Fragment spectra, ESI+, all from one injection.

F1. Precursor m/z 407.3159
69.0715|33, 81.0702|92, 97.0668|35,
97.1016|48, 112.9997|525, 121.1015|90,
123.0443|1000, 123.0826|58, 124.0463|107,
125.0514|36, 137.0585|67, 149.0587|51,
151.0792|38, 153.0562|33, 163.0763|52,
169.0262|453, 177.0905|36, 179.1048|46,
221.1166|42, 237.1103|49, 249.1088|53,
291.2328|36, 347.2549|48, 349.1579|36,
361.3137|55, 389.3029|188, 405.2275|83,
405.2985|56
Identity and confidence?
Composition C25H43O4+; not identified further. This scan alone may not settle the call. Retention time: 7.7 min.

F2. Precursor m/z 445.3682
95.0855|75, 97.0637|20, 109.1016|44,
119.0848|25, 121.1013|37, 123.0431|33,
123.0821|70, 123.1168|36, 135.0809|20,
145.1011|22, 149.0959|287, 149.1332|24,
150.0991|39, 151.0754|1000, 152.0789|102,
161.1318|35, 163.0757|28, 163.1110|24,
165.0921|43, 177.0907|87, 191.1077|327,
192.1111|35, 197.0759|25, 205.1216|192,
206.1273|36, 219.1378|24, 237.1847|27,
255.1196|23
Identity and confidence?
Tentative composition C29H49O3+. (p = 0.64). Retention time: 7.8 min.
Assigned peaks: m/z 95.0855 C7H11+; m/z 109.1016 C8H13+; m/z 149.0959 C10H13O+; m/z 151.0754 C9H11O2+; m/z 165.0921 C10H13O2+; m/z 177.0907 C11H13O2+; m/z 191.1077 C12H15O2+

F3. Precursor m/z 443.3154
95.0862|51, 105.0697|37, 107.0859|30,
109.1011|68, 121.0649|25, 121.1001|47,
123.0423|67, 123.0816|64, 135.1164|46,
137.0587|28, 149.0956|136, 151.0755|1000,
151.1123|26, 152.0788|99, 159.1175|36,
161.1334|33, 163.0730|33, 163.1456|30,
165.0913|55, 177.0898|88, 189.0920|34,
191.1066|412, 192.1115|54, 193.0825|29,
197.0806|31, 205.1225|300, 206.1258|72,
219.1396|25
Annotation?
Tentatively CC(=CCCC1(C)CCc2c(C)c(O)cc(C)c2O1)CCC=C(C)CCCC(C)C(=O)O or a related isomer (C28H42O4, [M+H]+). Likely class: Prenol lipids. (p = 0.52). Retention time: 7.8 min.
Assigned peaks: m/z 95.0862 C7H11+; m/z 109.1011 C8H13+; m/z 123.0816 C8H11O+; m/z 135.1164 C10H15+; m/z 151.0755 C9H11O2+; m/z 165.0913 C10H13O2+; m/z 191.1066 C12H15O2+; m/z 205.1225 C13H17O2+
Candidates for C28H42O4 [M+H]+, with the chance of each: CC(=CCCC1(C)CCc2c(C)c(O)cc(C)c2O1)CCC=C(C)CCCC(C)C(=O)O 0.08; COc1cc(C)c2c(c1)CCC(C)(CCC=C(C)CCC=C(C)CCCC(C)C(=O)O)O2 0.08; CC(=CCCC1(C)CCc2cc(O)c(C)c(C)c2O1)CCC=C(C)CCCC(C)C(=O)O (in silico) 0.07; COC(=O)C(C)CCCC(C)=CCCC(C)=CCCC1(C)CCc2cc(O)cc(C)c2O1 0.04; none of these 0.73

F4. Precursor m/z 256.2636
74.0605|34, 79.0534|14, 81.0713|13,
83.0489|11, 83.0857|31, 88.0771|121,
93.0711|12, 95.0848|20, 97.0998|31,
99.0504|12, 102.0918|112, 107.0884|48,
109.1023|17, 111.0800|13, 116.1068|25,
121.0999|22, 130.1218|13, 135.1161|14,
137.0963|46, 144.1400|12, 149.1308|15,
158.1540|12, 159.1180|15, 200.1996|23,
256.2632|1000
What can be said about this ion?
C16H34NO+; most likely C16H33NO as [M+H]+. No structure assigned. Retention time: 7.8 min.

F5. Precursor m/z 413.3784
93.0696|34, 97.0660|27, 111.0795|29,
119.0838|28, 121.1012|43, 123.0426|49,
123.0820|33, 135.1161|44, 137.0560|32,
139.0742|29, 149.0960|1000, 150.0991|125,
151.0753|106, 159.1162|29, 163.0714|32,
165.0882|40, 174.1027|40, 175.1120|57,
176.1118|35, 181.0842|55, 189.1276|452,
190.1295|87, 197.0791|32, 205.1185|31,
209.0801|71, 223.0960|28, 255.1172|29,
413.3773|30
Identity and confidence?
Likely alpha-Tocopherol, Cc1c(C)c2c(c(C)c1O)CCC(C)(CCCC(C)CCCC(C)CCCC(C)C)O2 or a close isomer (C29H50O2, [M+H-H2O]+). This scan alone may not settle the call. (p = 0.87). Retention time: 7.9 min.
Assigned peaks: m/z 121.1012 C9H13+; m/z 149.0960 C10H13O+; m/z 175.1120 C12H15O+; m/z 189.1276 C13H17O+; m/z 413.3773 C29H49O+ (precursor)
Candidates for C29H50O2 [M+H-H2O]+, with the chance of each: alpha-Tocopherol, Cc1c(C)c2c(c(C)c1O)CCC(C)(CCCC(C)CCCC(C)CCCC(C)C)O2 0.87; none of these 0.13

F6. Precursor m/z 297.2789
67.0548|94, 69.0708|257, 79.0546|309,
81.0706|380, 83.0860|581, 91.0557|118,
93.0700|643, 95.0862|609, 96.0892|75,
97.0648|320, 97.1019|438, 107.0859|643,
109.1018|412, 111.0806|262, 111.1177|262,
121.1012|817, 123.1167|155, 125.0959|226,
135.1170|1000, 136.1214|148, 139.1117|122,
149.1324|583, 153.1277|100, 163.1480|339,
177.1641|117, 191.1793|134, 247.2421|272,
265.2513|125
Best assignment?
C19H37O2+; most likely C19H36O2 as [M+H]+. No structure assigned. Likely class: Fatty Acyls. (p = 0.82). Retention time: 8.1 min.
Assigned peaks: m/z 67.0548 C5H7+; m/z 69.0708 C5H9+; m/z 79.0546 C6H7+; m/z 81.0706 C6H9+; m/z 83.0860 C6H11+; m/z 93.0700 C7H9+; m/z 95.0862 C7H11+; m/z 97.0648 C6H9O+; m/z 97.1019 C7H13+; m/z 107.0859 C8H11+; m/z 109.1018 C8H13+; m/z 111.0806 C7H11O+; m/z 111.1177 C8H15+; m/z 121.1012 C9H13+; m/z 123.1167 C9H15+; m/z 125.0959 C8H13O+; m/z 135.1170 C10H15+; m/z 139.1117 C9H15O+; m/z 149.1324 C11H17+; m/z 153.1277 C10H17O+; m/z 163.1480 C12H19+; m/z 247.2421 C18H31+ (loss of CH6O2)

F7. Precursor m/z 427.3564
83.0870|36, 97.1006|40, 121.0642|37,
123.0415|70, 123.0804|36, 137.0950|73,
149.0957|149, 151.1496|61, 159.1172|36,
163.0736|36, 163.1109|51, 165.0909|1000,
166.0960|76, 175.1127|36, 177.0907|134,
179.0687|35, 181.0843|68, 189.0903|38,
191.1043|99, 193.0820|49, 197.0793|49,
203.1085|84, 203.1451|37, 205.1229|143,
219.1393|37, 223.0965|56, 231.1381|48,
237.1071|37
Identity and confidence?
Composition C29H47O2+; not identified further. This scan alone may not settle the call. (p = 0.90). Retention time: 8.2 min.
Assigned peaks: m/z 149.0957 C10H13O+; m/z 151.1496 C11H19+; m/z 165.0909 C10H13O2+; m/z 177.0907 C11H13O2+; m/z 205.1229 C13H17O2+; m/z 231.1381 C15H19O2+
Candidates for C29H46O2 [M+H]+, with the chance of each: CC(C)=CCCC(C)=CCCC(C)CCCC1(C)CCc2c(C)c(O)c(C)c(C)c2O1 0.13; none of these 0.87

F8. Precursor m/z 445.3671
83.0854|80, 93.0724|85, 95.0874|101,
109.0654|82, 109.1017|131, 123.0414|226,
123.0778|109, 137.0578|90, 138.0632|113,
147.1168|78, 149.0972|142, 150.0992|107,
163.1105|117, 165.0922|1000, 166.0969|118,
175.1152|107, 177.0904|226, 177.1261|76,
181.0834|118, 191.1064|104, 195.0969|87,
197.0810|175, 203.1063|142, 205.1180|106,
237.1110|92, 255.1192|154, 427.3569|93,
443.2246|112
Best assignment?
Composition C29H49O3+; not identified further. This scan alone may not settle the call. Retention time: 8.2 min.

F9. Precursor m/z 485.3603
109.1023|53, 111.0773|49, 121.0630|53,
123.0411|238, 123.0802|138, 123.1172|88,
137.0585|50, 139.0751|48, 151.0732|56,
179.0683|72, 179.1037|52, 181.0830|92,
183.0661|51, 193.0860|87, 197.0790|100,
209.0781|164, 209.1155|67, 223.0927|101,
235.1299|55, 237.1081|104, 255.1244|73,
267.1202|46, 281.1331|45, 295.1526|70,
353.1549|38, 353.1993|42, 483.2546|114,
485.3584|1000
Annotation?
Small ions: 123.1172 C9H15+. Retention time: 8.2 min.

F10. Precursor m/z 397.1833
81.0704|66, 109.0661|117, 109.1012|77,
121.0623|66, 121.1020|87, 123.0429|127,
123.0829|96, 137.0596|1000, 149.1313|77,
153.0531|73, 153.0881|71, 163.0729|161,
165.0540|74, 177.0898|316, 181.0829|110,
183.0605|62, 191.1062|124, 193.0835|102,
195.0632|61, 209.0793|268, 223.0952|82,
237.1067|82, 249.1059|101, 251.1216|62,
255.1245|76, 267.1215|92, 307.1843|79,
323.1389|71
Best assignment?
Small ions: 121.1020 C9H13+, 109.1012 C8H13+, 81.0704 C6H9+. Retention time: 8.3 min.

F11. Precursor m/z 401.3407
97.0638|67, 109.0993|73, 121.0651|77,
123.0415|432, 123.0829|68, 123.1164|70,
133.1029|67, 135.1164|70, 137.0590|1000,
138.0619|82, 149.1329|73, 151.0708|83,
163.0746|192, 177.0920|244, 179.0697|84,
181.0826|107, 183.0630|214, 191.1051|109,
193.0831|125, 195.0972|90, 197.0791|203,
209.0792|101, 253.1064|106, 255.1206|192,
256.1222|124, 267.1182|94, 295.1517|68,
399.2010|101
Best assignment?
Tentative composition C27H45O2+. This scan alone may not settle the call. Some main peaks are unassigned, so the spectrum may be mixed. Retention time: 8.3 min.

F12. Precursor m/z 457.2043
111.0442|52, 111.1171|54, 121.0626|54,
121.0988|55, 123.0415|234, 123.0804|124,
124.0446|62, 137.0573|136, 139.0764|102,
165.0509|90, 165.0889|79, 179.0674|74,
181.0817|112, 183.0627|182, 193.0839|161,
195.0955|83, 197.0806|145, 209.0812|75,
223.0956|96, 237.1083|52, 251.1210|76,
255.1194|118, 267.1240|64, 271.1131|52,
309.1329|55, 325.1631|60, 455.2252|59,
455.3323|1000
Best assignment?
Small ions: 139.0764 C8H11O2+, 111.1171 C8H15+, 111.0442 C6H7O2+. Retention time: 8.4 min.

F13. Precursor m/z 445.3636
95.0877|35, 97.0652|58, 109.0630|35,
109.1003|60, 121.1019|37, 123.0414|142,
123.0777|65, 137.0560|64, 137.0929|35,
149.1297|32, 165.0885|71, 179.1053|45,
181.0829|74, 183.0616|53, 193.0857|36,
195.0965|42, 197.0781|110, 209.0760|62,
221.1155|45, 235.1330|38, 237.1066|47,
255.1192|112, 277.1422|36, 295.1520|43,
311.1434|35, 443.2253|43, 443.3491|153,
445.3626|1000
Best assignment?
Small ions: 121.1019 C9H13+, 97.0652 C6H9O+. Retention time: 8.8 min.

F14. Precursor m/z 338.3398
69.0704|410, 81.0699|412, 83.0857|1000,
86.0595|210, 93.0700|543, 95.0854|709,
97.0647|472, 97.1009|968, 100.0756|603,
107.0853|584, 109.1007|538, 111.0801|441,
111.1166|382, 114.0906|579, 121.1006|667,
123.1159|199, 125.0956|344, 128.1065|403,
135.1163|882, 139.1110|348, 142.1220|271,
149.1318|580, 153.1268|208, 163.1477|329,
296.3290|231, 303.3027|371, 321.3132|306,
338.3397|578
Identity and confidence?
Mass differences fit NH3 to 321.3132, H2O + NH3 to 303.3027, C2H2O to 296.3290. Small ions: 111.1166 C8H15+, 107.0853 C8H11+, 97.1009 C7H13+, 95.0854 C7H11+, 93.0700 C7H9+, 83.0857 C6H11+, 81.0699 C6H9+, 69.0704 C5H9+. Retention time: 9.2 min.

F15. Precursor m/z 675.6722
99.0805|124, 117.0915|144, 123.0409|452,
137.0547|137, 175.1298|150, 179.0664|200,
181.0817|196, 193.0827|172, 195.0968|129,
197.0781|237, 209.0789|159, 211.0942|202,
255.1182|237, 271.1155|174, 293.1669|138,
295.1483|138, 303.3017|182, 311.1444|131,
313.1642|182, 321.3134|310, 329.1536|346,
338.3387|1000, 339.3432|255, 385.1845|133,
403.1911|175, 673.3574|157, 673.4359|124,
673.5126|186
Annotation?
The ion at 338.3387 would be the monomer if this is a proton-bound dimer. Small ions: 117.0915 C6H13O2+, 99.0805 C6H11O+. Retention time: 9.2 min.

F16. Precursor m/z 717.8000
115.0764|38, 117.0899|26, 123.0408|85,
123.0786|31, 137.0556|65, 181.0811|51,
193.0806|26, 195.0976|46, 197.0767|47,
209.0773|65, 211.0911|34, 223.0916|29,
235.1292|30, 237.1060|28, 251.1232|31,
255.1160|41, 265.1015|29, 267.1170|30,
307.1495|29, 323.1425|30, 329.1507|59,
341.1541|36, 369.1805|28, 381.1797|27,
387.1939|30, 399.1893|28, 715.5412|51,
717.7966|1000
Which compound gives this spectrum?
Small ions: 115.0764 C6H11O2+. Retention time: 9.3 min.

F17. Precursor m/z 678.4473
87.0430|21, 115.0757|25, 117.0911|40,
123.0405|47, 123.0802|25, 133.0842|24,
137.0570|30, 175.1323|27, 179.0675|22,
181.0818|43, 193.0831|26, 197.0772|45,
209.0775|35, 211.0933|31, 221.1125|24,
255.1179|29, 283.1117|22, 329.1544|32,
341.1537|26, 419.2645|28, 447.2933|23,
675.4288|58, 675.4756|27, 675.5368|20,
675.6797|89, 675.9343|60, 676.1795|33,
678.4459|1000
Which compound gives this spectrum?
Small ions: 117.0911 C6H13O2+, 115.0757 C6H11O2+. Retention time: 9.6 min.

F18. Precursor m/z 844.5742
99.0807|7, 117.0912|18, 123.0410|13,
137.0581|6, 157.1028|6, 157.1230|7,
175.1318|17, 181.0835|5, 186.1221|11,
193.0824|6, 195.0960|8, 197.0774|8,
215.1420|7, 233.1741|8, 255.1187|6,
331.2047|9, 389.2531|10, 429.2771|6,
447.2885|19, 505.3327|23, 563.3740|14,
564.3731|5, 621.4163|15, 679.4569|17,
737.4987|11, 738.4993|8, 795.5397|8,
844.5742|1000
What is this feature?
Small ions: 157.1230 C9H17O2+, 117.0912 C6H13O2+, 99.0807 C6H11O+. Retention time: 9.7 min.

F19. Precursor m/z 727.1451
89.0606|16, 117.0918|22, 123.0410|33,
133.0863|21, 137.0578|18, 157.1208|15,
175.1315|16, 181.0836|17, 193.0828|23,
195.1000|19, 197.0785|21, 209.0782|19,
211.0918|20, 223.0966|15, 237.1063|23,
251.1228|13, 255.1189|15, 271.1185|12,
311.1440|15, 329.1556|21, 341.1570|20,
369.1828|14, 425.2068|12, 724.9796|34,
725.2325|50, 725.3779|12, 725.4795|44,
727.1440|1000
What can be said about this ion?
Small ions: 133.0863 C6H13O3+, 117.0918 C6H13O2+, 89.0606 C4H9O2+. Possible markers: 133.0863 (polyethylene glycol unit), 89.0606 (polyethylene glycol unit). Retention time: 9.7 min.

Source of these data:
Source: Mus musculus
MS platform: maXis
Preparation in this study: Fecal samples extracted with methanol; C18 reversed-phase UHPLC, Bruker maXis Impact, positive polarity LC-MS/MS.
This injection: material: feces; method: C18 RP-UHPLC, positive mode, maXis Impact; extract: methanol
Project: SEED Mouse Fecal
